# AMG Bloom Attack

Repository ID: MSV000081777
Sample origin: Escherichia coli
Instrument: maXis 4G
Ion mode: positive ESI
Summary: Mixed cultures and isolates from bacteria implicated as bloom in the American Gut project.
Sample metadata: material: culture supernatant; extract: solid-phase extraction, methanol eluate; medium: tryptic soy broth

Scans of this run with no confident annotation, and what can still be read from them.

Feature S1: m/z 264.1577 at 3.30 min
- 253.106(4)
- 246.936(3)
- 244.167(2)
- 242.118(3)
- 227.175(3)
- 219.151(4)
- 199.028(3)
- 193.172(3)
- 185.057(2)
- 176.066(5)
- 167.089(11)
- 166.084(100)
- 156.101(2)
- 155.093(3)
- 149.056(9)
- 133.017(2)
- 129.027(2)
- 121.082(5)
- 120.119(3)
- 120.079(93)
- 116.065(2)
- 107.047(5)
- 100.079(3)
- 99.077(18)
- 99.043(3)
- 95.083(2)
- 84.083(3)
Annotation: [M+H]+ of C15H21NO3; a weak lead is Phe-C6:0, CCCCCC(=O)NC(Cc1ccccc1)C(=O)O or something close to it. Class: Carboxylic acids and derivatives. A better scan would help confirm this. Confidence 0.53.
Possible structures for C15H21NO3 [M+H]+ (probability): Phe-C6:0, CCCCCC(=O)NC(Cc1ccccc1)C(=O)O, p=0.39; 2-(4-methylpentanoylamino)-3-phenylpropanoic acid, CC(C)CCC(=O)NC(Cc1ccccc1)C(=O)O, p=0.15; something else, p=0.46
Fragment ions: 107.047 = C7H7O+; 166.084 = C9H12NO2+ (C6H10O lost)

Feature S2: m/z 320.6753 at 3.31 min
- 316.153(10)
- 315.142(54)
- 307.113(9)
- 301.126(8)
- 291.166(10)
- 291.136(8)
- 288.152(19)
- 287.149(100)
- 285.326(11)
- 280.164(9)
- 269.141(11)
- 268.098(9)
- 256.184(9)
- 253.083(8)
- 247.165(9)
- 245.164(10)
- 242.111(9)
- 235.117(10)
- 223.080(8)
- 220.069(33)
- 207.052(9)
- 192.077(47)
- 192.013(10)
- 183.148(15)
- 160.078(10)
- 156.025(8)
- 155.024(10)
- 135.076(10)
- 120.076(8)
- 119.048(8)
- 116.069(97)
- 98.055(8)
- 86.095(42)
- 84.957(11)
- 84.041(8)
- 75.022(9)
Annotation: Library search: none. No formula scored well. Low-mass fragments fit 116.069 C5H10NO2+, 86.095 C5H12N+. Possible markers: 86.095 (leucine or isoleucine immonium).

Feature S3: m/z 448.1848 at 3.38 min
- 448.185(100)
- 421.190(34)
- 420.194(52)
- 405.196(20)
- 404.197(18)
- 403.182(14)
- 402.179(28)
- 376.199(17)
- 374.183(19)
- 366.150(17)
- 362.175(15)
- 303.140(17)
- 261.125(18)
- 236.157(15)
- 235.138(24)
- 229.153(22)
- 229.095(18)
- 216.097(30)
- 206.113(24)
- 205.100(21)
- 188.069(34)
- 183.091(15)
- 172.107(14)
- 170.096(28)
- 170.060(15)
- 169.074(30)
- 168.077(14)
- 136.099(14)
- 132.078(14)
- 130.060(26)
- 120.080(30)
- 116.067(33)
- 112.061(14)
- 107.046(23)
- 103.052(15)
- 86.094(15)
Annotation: Ion formula probably C25H26N3O5+. A better scan would help confirm this. Confidence 0.80.
Fragment ions: 107.046 = C2H7N2O3+; 120.080 = C8H10N+; 130.060 = C4H8N3O2+; 168.077 = C7H10N3O2+; 170.060 = C11H8NO+; 170.096 = C12H12N+; 172.107 = C7H14N3O2+; 183.091 = C12H11N2+; 188.069 = C11H10NO2+; 205.100 = C16H13+; 206.113 = C7H16N3O4+; 216.097 = C8H14N3O4+; 229.095 = C13H13N2O2+; 303.140 = C21H19O2+; 362.175 = C23H24NO3+ (C2H2N2O2 lost); 374.183 = C23H24N3O2+ (C2H2O3 lost); 376.199 = C23H26N3O2+ (C2O3 lost); 402.179 = C24H24N3O3+ (CH2O2 lost); 404.197 = C24H26N3O3+ (CO2 lost); 420.194 = C24H26N3O4+ (CO lost); 448.185 = C25H26N3O5+ (precursor)

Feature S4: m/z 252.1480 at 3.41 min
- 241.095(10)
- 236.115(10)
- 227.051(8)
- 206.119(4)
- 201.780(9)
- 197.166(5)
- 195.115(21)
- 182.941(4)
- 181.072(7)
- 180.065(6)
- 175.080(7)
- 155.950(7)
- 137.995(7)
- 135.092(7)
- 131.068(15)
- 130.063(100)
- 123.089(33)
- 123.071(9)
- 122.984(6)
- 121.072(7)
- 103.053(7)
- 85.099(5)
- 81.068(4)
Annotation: Ion formula probably C16H18N3+. A better scan would help confirm this. Some main peaks are unassigned, so the spectrum may be mixed.

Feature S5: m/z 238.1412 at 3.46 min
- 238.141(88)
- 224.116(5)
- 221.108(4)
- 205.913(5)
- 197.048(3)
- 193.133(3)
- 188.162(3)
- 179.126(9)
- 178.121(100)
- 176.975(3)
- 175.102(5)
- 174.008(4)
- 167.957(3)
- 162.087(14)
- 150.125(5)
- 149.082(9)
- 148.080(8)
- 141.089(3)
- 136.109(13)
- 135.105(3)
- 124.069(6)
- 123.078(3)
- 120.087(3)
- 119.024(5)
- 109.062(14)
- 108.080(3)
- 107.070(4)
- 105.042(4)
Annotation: Likely formula C13H19NO3 ([M+H]+, ion C13H20NO3+). A better scan would help confirm this. Confidence 0.82.
Fragment ions: 107.070 = C4H11O3+; 178.121 = C11H16NO+ (C2H4O2 lost); 238.141 = C13H20NO3+ (precursor)

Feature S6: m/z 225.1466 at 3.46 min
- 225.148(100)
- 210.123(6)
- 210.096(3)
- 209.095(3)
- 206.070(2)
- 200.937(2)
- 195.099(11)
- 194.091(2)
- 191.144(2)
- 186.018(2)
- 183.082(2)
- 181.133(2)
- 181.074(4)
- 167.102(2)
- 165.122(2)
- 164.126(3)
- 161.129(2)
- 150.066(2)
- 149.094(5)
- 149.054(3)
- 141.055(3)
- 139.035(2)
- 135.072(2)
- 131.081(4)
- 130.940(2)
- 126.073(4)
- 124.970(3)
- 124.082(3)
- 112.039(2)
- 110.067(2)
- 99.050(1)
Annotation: Ion formula probably C13H21O3+. Possibly formed in the source.

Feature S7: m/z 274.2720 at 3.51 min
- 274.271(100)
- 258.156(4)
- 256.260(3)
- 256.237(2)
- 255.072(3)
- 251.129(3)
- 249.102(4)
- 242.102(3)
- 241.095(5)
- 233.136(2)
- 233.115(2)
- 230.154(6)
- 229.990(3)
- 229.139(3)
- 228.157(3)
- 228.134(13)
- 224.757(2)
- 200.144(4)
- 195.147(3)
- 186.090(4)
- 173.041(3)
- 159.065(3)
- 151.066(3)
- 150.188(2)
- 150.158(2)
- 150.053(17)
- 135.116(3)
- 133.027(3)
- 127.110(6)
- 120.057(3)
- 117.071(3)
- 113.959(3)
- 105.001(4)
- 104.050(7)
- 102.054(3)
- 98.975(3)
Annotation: Ion formula probably C16H36NO2+. A better scan would help confirm this.

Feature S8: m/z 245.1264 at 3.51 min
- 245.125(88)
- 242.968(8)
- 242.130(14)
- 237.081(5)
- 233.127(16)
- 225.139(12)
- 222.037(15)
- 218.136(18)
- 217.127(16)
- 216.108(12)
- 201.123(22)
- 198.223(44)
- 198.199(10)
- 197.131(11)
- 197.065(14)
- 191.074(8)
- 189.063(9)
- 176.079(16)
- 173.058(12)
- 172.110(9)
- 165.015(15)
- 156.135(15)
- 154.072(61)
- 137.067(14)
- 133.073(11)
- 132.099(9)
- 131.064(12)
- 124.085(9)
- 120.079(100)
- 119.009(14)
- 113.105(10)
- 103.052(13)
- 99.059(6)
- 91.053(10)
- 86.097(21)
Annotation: Ion formula probably C14H17N2O2+. A better scan would help confirm this. Some main peaks are unassigned, so the spectrum may be mixed.

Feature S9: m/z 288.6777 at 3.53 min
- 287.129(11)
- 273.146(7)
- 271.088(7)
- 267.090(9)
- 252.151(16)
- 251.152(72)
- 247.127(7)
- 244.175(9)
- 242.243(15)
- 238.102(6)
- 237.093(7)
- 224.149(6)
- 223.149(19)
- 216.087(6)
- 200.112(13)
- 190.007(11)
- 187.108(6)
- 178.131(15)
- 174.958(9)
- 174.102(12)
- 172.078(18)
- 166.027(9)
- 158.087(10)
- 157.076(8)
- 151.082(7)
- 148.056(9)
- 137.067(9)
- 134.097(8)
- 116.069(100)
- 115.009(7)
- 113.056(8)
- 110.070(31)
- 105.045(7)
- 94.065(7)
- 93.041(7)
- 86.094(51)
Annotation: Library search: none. No formula scored well.

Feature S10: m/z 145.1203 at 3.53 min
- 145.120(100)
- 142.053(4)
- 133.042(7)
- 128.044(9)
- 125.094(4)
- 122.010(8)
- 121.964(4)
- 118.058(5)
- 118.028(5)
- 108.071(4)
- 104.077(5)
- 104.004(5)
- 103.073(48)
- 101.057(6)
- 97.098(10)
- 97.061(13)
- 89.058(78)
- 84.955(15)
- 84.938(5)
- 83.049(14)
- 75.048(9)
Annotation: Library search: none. No formula scored well. Precursor loses C3H6 to 103.073, C4H8 to 89.058.

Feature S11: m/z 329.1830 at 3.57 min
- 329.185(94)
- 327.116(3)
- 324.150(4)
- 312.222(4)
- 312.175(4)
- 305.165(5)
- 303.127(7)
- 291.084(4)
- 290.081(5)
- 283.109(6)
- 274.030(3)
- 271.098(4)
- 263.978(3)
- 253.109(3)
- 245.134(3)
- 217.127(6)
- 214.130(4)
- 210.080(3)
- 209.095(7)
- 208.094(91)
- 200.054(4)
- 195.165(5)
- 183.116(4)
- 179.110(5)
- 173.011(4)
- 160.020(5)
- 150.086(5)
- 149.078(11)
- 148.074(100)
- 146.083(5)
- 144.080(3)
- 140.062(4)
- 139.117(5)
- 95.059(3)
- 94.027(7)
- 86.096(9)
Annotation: Ion formula probably C19H25N2O3+. A better scan would help confirm this. Some main peaks are unassigned, so the spectrum may be mixed.

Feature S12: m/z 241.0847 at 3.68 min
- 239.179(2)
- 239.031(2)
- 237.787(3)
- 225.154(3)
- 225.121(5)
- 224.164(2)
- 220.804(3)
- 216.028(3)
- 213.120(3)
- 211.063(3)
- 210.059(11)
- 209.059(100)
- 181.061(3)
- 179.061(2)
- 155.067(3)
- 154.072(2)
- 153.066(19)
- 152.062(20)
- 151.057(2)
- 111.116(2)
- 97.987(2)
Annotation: Likely formula C15H12O3 ([M+H]+, ion C15H13O3+). A better scan would help confirm this. Confidence 0.91.
Possible structures for C15H12O3 [M+H]+ (probability): Methyl 2-benzoylbenzoate, COC(=O)c1ccccc1C(=O)c1ccccc1, p=0.28; something else, p=0.72
Fragment ions: 209.059 = C14H9O2+ (CH4O lost)

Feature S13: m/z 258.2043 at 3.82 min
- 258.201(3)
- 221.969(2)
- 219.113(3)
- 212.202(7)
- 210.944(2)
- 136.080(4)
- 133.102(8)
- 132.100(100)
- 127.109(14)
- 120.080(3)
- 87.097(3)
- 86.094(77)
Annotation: Likely formula C14H27NO3 ([M+H]+, ion C14H28NO3+). Class: Carboxylic acids and derivatives. A better scan would help confirm this. Confidence 0.86.
Fragment ions: 132.100 = C6H14NO2+; 212.202 = C13H26NO+ (CH2O2 lost)

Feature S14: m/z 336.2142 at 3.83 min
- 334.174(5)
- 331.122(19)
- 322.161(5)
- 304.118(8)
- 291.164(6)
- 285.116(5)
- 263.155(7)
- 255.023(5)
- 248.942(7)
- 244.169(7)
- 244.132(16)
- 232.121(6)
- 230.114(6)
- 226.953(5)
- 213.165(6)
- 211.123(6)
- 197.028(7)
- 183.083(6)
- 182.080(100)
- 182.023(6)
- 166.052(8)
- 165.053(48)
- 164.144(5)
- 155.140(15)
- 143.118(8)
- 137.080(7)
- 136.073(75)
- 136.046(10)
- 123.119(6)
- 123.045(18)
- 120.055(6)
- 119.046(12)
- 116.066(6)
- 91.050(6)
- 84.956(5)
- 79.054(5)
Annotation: [M+H]+ of C19H29NO4; a weak lead is C10:0 N-Acyl Tyrosine, CCCCCCCCCC(=O)NC(Cc1ccc(O)cc1)C(=O)O or something close to it. A better scan would help confirm this. Confidence 0.70.
Possible structures for C19H29NO4 [M+H]+ (probability): C10:0 N-Acyl Tyrosine, CCCCCCCCCC(=O)NC(Cc1ccc(O)cc1)C(=O)O, p=0.35; something else, p=0.65
Fragment ions: 79.054 = C6H7+; 123.045 = C7H7O2+; 137.080 = C5H13O4+; 164.144 = C11H18N+; 165.053 = C9H9O3+; 182.080 = C9H12NO3+; 213.165 = C16H21+; 244.169 = C16H22NO+ (C3H8O3 lost)

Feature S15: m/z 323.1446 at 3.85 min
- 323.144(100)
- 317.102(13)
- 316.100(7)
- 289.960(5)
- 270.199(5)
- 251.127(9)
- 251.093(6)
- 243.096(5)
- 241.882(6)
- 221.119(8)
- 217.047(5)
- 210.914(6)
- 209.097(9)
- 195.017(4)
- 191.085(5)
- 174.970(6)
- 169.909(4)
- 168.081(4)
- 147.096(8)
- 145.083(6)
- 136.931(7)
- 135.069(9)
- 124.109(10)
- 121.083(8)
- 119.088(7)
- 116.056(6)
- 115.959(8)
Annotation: Ion formula probably C15H24NaO6+. Another ion of the same compound would help confirm this.
